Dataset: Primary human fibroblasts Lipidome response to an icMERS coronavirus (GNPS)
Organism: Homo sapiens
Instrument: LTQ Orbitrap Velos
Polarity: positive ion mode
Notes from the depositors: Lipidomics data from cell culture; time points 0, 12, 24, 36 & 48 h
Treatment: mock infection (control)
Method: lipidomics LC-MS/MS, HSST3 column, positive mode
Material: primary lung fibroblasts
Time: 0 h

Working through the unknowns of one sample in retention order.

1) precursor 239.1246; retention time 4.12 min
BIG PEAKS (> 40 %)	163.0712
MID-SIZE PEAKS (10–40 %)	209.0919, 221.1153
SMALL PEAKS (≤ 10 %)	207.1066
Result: Mass differences fit H2O to 221.1153.

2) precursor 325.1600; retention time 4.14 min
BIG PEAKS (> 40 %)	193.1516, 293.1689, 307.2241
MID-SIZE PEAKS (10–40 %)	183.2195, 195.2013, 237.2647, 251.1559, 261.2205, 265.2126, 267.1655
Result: Composition C15H26NaO6+; not identified further. This ion alone may not settle the call. Much of the strong signal is not assigned to this ion.

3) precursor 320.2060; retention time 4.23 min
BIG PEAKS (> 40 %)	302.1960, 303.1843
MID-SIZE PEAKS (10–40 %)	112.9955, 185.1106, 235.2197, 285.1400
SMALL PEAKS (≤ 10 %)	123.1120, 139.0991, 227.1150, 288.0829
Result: Composition C15H30NO6+; not identified further. This scan alone may not settle the call. Much of the strong signal is not assigned to this ion.

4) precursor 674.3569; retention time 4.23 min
BIG PEAKS (> 40 %)	99.0438 [C5H7O2+], 111.0438 [C6H7O2+], 133.0854 [C6H13O3+], 155.0698 [C8H11O3+]
MID-SIZE PEAKS (10–40 %)	125.0593 [C7H9O2+], 129.0542 [C6H9O3+], 131.0699 [C6H11O3+], 173.0803 [C8H13O4+], 177.1115 [C8H17O4+], 199.0957 [C10H15O4+]
Result: Likely formula C29H52O16 ([M+NH4]+, ion C29H56NO16+).

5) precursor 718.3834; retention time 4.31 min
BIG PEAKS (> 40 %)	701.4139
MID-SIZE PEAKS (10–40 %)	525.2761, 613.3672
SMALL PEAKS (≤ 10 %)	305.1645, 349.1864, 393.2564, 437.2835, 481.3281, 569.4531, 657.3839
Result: Ion formula probably C31H60NO17+. This scan alone may not settle the call. Much of the strong signal is not assigned to this ion.

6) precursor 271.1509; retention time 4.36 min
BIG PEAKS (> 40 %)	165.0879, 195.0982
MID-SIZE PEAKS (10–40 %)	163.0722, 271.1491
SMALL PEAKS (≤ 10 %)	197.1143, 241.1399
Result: No confident match or formula.

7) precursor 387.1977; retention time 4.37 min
BIG PEAKS (> 40 %)	387.1985 [C17H32NaO8+ precursor]
MID-SIZE PEAKS (10–40 %)	181.0829 [C8H14NaO3+], 183.0621 [C7H12NaO4+], 195.0984 [C9H16NaO3+], 255.1193 [C11H20NaO5+], 313.1613 [C14H26NaO6+]
SMALL PEAKS (≤ 10 %)	123.0413 [C5H8NaO2+], 137.0568 [C6H10NaO2+], 253.1402 [C12H22NaO4+], 255.1559 [C12H24NaO4+]
Result: Likely formula C17H32O8 ([M+Na]+, ion C17H32NaO8+).

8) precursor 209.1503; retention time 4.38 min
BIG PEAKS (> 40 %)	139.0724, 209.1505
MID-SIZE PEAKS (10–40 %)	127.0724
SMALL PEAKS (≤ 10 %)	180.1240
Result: No confident match or formula.

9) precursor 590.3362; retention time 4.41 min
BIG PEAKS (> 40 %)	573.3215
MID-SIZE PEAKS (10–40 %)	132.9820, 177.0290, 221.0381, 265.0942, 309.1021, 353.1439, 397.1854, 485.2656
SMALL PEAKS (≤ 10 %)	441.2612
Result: Composition C25H52NO14+; not identified further. This scan alone may not settle the call. Much of the strong signal is not assigned to this ion.

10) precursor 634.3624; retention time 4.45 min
BIG PEAKS (> 40 %)	617.3568
MID-SIZE PEAKS (10–40 %)	177.0627, 221.0392, 265.0737 [C16H11NO3+•], 309.1187 [C12H21O9+], 353.2506 [C17H37O7+], 441.2748, 529.3105
SMALL PEAKS (≤ 10 %)	397.1962, 485.2606
Result: Composition C27H56NO15+; not identified further. This scan alone may not settle the call.

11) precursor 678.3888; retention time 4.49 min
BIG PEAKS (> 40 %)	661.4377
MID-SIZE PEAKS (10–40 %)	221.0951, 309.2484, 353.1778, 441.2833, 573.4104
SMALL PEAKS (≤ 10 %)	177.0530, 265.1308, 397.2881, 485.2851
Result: Composition C29H60NO16+; not identified further. This scan alone may not settle the call. Much of the strong signal is not assigned to this ion.

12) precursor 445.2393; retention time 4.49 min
BIG PEAKS (> 40 %)	195.0986 [C9H16NaO3+], 253.1404 [C12H22NaO4+], 445.2389 [C20H38NaO9+ precursor]
MID-SIZE PEAKS (10–40 %)	137.0569 [C6H10NaO2+], 181.0830 [C8H14NaO3+], 183.0622 [C7H12NaO4+], 239.1248 [C11H20NaO4+], 311.1820 [C15H28NaO5+], 313.1615 [C14H26NaO6+], 371.2032
Result: Ion formula probably C20H38NaO9+.

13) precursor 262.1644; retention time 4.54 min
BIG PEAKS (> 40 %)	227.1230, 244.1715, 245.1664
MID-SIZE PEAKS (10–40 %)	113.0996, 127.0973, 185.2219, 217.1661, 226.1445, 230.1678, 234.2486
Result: Mass differences fit 2 H2O to 226.1445.

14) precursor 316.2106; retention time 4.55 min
BIG PEAKS (> 40 %)	102.0912 [C5H12NO+], 316.2109 [C16H30NO5+ precursor]
MID-SIZE PEAKS (10–40 %)	123.1166 [C9H15+]
SMALL PEAKS (≤ 10 %)	115.0387, 128.1067 [C7H14NO+], 163.0723, 164.0768, 184.1691 [C11H22NO+]
Result: Likely formula C16H29NO5 ([M+H]+, ion C16H30NO5+).
Structure candidates for C16H29NO5 [M+H]+, most likely first: COC(=O)CCC(=O)OCCN1C(C)(C)CC(O)CC1(C)C (11%); CC1(C)CC(OC(=O)CCCC(=O)O)CC(C)(C)N1CCO (in silico) (3%); COC(=O)CCC(=O)OC1CC(C)(C)N(CCO)C(C)(C)C1 (in silico) (3%); something else (83%)

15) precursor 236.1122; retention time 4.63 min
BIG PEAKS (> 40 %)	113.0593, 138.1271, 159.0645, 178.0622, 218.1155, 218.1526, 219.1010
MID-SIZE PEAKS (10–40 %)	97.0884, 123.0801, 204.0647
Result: No confident match or formula.

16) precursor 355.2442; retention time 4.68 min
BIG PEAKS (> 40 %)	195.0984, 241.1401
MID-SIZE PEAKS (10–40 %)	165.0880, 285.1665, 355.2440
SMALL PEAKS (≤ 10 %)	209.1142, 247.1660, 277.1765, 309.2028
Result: No annotation.

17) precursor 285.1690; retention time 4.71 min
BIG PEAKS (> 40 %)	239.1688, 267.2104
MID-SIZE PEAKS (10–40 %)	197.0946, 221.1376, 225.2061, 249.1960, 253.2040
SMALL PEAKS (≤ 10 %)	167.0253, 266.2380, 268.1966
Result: Ion formula probably C15H25O5+. This scan alone may not settle the call. Much of the strong signal is not assigned to this ion.

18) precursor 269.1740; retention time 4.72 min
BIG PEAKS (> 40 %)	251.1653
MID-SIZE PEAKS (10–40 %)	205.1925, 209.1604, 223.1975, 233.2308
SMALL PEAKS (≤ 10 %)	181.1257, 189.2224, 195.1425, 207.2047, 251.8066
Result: Ion formula probably C15H25O4+. This scan alone may not settle the call.

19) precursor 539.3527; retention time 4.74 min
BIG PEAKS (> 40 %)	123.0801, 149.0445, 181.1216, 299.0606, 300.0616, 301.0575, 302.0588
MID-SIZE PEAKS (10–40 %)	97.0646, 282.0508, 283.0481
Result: No confident match or formula.

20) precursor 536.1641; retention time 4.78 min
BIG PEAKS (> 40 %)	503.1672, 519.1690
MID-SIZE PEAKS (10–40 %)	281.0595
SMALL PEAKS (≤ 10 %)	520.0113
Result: Likely siloxane background ion. This scan alone may not settle the call.

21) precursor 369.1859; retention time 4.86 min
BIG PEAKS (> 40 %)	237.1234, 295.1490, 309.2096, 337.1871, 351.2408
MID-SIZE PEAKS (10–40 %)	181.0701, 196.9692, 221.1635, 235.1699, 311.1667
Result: Ion formula probably C17H30NaO7+. This ion alone may not settle the call. Much of the strong signal is not assigned to this ion.

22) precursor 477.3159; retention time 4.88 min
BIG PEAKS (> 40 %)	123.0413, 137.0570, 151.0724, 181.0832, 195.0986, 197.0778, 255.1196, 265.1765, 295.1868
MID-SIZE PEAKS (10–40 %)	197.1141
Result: Unknown.

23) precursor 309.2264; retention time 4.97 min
BIG PEAKS (> 40 %)	117.0907 [C6H13O2+]
MID-SIZE PEAKS (10–40 %)	113.0594 [C6H9O2+], 123.0800 [C8H11O+], 137.0956 [C9H13O+], 165.0903 [C10H13O2+], 175.1322 [C9H19O3+], 209.1148, 221.1141, 251.1250, 291.1566
Result: [M+H]+ of C15H32O6; a weak lead is PPG (5), CC(O)COC(C)COC(C)COC(C)COC(C)CO or something close to it.
Structure candidates for C15H32O6 [M+H]+, most likely first: PPG (5), CC(O)COC(C)COC(C)COC(C)COC(C)CO (24%); 1,2,3-Tris((1-ethoxy)ethoxy)propane, CCOC(C)OCC(COC(C)OCC)OC(C)OCC (8%); something else (68%)

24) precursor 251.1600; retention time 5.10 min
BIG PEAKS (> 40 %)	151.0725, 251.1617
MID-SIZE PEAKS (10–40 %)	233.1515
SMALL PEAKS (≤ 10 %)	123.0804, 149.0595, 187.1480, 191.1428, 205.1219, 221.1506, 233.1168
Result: No annotation.

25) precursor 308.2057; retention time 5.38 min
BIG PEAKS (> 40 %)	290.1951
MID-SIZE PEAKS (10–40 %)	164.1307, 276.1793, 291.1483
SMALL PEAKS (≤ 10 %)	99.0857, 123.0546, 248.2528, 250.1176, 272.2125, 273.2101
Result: Mass differences fit H2O to 290.1951, CH4O to 276.1793.

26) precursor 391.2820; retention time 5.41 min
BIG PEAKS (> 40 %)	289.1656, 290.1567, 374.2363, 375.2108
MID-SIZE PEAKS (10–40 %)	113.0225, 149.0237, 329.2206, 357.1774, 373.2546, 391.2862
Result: Ion formula probably C24H39O4+. Much of the strong signal is not assigned to this ion.

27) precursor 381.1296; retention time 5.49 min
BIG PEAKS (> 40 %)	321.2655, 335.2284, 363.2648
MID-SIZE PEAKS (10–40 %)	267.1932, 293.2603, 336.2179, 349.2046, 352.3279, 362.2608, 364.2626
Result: Ion formula probably C20H22NaO6+. Much of the strong signal is not assigned to this ion.

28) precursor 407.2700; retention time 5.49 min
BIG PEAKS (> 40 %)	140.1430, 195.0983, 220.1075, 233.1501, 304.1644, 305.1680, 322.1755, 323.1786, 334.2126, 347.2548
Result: Small ions: 140.1430 C9H18N+.

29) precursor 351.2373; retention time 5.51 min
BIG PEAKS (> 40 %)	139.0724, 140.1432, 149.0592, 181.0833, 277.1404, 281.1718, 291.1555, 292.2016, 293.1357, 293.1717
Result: Ion formula probably C17H35O7+. This spectrum alone may not be enough to confirm it.

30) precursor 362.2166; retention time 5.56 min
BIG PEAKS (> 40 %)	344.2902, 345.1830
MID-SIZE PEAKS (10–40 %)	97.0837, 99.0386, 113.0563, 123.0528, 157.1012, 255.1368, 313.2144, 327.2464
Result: Ion formula probably C17H32NO7+. This scan alone may not settle the call. Much of the strong signal is not assigned to this ion.
